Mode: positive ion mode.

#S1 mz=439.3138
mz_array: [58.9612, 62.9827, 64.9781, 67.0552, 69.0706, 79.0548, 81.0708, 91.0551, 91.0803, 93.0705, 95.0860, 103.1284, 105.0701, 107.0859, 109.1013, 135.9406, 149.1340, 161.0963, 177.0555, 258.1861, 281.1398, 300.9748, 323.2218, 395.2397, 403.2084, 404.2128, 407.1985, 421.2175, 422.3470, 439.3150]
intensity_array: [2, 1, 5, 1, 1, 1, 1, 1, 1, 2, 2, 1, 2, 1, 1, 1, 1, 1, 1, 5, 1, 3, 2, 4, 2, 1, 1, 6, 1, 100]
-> Low-mass fragments fit 105.0701 C8H9+, 95.0860 C7H11+, 93.0705 C7H9+, 81.0708 C6H9+, 69.0706 C5H9+. Formula: undetermined. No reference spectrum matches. The spectrum may be mixed. Elutes at 361 s. Energy setting: 40.

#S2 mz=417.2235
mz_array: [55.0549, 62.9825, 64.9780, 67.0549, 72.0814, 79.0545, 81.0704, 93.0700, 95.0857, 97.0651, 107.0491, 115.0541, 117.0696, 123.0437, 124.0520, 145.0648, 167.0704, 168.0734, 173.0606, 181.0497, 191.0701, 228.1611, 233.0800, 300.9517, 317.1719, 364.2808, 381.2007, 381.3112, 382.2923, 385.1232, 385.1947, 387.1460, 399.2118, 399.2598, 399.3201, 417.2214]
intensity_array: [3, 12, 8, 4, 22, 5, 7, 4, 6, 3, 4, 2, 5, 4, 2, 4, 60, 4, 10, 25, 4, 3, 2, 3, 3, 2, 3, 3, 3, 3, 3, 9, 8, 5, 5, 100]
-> Low-mass fragments fit 117.0696 C9H9+, 95.0857 C7H11+, 81.0704 C6H9+, 79.0545 C6H7+, 72.0814 C4H10N+. Formula: undetermined. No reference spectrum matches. The spectrum may be mixed. Elutes at 361 s. Energy setting: 40.

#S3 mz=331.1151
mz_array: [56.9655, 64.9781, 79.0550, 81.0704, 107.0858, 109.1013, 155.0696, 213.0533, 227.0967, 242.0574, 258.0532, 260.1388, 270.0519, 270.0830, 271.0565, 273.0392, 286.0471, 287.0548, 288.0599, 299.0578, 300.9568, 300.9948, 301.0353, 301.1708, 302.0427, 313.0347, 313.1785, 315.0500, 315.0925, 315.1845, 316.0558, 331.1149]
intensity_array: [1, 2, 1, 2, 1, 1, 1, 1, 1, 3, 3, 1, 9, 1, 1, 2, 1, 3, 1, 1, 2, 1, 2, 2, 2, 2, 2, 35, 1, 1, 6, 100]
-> Best ion formula, uncertain: C16H20NaO6+. The spectrum may be mixed. Elutes at 362 s. Energy setting: 40.

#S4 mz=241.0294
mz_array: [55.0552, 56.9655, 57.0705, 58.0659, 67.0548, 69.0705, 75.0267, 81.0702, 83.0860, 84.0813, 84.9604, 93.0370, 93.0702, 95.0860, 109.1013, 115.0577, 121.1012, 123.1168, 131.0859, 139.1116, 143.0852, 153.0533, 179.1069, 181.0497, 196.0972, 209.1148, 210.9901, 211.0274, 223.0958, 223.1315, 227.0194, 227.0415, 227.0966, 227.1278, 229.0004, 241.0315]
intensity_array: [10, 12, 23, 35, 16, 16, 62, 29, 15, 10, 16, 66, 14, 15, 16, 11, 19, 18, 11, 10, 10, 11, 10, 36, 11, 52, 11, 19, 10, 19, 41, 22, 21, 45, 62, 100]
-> Low-mass fragments fit 93.0702 C7H9+, 67.0548 C5H7+, 55.0552 C4H7+. Formula: undetermined. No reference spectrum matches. The spectrum may be mixed. Elutes at 362 s. Energy setting: 40.

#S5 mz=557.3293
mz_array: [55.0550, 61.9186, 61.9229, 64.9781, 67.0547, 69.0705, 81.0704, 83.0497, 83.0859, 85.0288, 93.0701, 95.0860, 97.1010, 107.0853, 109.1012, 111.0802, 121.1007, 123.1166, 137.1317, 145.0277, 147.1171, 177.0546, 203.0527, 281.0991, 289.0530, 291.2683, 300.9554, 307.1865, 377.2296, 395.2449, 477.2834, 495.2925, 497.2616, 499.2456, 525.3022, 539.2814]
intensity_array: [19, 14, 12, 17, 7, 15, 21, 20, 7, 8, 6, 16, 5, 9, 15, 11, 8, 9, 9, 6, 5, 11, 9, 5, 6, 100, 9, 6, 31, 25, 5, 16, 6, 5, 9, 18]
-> Low-mass fragments fit 95.0860 C7H11+, 83.0497 C5H7O+, 81.0704 C6H9+, 69.0705 C5H9+, 55.0550 C4H7+. Formula: undetermined. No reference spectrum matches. The spectrum may be mixed. Elutes at 362 s. Energy setting: 40.

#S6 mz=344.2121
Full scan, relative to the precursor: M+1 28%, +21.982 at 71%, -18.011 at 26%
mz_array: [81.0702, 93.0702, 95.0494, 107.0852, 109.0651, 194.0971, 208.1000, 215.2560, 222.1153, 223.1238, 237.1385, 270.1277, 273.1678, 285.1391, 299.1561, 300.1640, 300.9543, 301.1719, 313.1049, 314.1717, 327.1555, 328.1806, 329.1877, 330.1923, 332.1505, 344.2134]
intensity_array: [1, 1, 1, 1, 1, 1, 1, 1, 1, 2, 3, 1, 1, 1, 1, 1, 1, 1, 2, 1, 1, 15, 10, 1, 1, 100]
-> Fragments: 328.1806 C22H22N3+, 237.1385 C16H17N2+. Likely formula C23H25N3 ([M+H]+, ion C23H26N3+). Elutes at 362 s. Energy setting: 40.
Possible structures for C23H25N3 [M+H]+ (probability): CN=C1C=CC(=C(c2ccc(NC)cc2)c2ccc(N(C)C)cc2)C=C1 0.23; Methyl violet 2B free base, CN(C)c1ccc(C(=C2C=CC(=N)C=C2)c2ccc(N(C)C)cc2)cc1 0.17; CC1=CC(=C(c2ccc(N(C)C)cc2)c2ccc(N)c(C)c2)C=CC1=N (in silico) 0.04; other 0.56

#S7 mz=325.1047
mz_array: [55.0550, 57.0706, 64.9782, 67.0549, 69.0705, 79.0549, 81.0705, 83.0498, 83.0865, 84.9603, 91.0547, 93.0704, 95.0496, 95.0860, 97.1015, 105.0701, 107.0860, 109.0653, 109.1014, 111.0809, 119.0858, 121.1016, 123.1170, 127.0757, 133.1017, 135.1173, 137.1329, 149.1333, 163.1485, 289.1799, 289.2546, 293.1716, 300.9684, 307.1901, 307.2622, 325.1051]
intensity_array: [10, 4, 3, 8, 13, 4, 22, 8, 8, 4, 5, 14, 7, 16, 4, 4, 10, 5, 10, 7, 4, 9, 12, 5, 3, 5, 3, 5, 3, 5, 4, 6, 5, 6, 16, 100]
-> Peaks explained: 95.0860 C7H11+, 93.0704 C7H9+, 81.0705 C6H9+. Likely formula C17H18O5 ([M+Na]+, ion C17H18NaO5+). The spectrum may be mixed. Elutes at 362 s. Energy setting: 40.

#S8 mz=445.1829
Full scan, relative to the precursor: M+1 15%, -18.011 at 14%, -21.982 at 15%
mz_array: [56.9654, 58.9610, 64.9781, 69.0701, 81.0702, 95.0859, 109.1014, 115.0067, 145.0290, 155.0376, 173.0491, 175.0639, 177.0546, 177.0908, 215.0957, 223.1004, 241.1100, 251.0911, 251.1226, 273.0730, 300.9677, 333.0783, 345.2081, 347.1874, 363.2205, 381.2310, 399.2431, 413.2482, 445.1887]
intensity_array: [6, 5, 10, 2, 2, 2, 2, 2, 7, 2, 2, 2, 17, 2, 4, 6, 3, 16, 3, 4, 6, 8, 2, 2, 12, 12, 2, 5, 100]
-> Low-mass fragments fit 109.1014 C8H13+, 95.0859 C7H11+, 81.0702 C6H9+, 69.0701 C5H9+. Formula: undetermined. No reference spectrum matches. Elutes at 362 s. Energy setting: 40.

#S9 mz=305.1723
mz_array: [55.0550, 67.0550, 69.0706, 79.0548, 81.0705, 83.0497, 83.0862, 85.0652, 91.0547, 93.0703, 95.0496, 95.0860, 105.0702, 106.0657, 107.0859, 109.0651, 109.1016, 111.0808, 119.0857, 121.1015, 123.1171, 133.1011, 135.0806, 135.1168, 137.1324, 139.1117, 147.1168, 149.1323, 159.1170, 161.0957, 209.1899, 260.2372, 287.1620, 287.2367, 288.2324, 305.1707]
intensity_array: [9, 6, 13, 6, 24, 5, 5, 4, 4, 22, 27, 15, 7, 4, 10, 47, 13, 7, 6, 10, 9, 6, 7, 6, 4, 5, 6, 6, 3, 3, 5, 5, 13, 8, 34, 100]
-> Low-mass fragments fit 109.0651 C7H9O+, 95.0860 C7H11+, 95.0496 C6H7O+, 93.0703 C7H9+, 81.0705 C6H9+. Formula: undetermined. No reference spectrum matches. The spectrum may be mixed. Elutes at 363 s. Energy setting: 40.

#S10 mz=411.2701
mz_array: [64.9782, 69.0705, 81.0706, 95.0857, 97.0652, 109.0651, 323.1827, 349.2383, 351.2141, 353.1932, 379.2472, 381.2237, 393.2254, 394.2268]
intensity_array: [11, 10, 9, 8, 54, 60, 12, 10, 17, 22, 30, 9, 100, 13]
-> Low-mass fragments fit 109.0651 C7H9O+, 97.0652 C6H9O+, 95.0857 C7H11+, 81.0706 C6H9+, 69.0705 C5H9+. Formula: undetermined. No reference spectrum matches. The spectrum may be mixed. Elutes at 363 s. Energy setting: 40.

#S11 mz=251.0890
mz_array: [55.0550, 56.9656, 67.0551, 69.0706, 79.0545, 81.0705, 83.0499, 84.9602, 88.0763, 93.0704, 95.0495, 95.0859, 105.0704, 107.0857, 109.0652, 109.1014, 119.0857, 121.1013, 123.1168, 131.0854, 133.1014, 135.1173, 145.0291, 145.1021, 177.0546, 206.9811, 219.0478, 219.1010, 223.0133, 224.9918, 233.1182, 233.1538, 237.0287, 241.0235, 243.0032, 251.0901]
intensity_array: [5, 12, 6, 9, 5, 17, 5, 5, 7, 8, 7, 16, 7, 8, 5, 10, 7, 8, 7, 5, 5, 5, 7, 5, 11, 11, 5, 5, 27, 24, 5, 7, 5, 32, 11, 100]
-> Best ion formula, uncertain: C11H16NaO5+. This ion alone may not settle the call. The spectrum may be mixed. Elutes at 363 s. Energy setting: 40.

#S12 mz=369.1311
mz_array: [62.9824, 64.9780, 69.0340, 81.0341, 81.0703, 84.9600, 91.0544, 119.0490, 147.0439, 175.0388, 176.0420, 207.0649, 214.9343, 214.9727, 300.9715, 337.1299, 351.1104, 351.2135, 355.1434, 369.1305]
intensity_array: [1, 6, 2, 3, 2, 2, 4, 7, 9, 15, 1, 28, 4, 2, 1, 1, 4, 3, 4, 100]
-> Best ion formula, uncertain: C19H22NaO6+. This spectrum alone may not be enough to confirm it. The spectrum may be mixed. Elutes at 363 s. Energy setting: 40.
Possible structures for C19H22O6 [M+Na]+ (probability): CCC(C)C(=O)OC1c2c(ccc3ccc(=O)oc23)OC(C)(C)C1O 0.05; CC(C)CC(=O)OC1c2c(ccc3ccc(=O)oc23)OC(C)(C)C1O 0.03; CCC(C)C(=O)OC1C(O)c2c(ccc3ccc(=O)oc23)OC1(C)C 0.03; other 0.89

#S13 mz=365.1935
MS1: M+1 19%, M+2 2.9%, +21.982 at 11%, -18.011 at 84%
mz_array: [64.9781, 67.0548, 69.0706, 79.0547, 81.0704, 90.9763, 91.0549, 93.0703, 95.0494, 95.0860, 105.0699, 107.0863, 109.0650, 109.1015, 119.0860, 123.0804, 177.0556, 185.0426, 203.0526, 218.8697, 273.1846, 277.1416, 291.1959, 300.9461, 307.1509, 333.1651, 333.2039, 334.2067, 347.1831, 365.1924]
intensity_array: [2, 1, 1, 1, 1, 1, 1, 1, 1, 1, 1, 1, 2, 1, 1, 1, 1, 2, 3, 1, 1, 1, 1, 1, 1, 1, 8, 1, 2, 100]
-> Precursor loses H2O to 347.1831. Fragments: 347.1831 C18H28NaO5+, 203.0526 C6H12NaO6+, 185.0426 C6H10NaO5+, 109.0650 C7H9O+, 95.0860 C7H11+, 81.0704 C6H9+. Likely formula C18H30O6 ([M+Na]+, ion C18H30NaO6+). Elutes at 363 s. Energy setting: 40.

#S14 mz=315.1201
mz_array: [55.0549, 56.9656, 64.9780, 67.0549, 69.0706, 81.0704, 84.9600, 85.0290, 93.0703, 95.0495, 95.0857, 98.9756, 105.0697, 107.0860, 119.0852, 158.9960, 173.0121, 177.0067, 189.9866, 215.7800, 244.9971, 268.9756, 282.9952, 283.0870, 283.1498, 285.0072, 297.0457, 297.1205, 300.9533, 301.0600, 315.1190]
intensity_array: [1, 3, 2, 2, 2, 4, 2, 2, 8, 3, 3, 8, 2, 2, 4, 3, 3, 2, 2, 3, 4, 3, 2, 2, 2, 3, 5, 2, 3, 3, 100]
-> Low-mass fragments fit 119.0852 C9H11+, 95.0857 C7H11+, 95.0495 C6H7O+, 93.0703 C7H9+, 81.0704 C6H9+. Formula: undetermined. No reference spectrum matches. The spectrum may be mixed. Elutes at 364 s. Energy setting: 40.

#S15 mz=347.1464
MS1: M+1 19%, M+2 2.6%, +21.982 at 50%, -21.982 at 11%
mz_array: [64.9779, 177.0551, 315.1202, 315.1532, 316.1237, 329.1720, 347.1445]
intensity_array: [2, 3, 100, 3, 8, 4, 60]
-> Precursor loses CH4O to 315.1202. Ranked ion formulas (unconfirmed): C12H28O9P+, score 0.52. The first would be C12H27O9P as [M+H]+. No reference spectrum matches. Elutes at 364 s. Energy setting: 40.

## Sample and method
Source: Triticum aestivum
Instrument: Thermo Q Exactive HF-X Orbitrap
Run details: extract: 80% methanol; method: positive polarity, C18; material: grain; strain: Zhengmai 7698; cultivar: ZM7698; chromatography: Reversed phase; Thermo Hypersil GOLD C18 (100 x 2.1mm, 1.9um)
Project: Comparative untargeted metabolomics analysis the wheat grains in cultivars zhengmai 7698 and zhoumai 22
